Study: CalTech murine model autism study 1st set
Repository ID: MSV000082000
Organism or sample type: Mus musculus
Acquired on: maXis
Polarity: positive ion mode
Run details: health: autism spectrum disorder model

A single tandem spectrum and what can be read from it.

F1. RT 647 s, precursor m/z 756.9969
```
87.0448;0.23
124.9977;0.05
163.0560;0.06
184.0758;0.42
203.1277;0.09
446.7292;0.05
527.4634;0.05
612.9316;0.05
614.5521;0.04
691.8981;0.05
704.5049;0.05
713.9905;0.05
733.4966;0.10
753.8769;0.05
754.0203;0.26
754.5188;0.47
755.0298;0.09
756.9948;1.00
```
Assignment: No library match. No confident formula. Precursor loses HNCO to 713.9905. Fragments with one fitting formula: 87.0448 C4H7O2+.
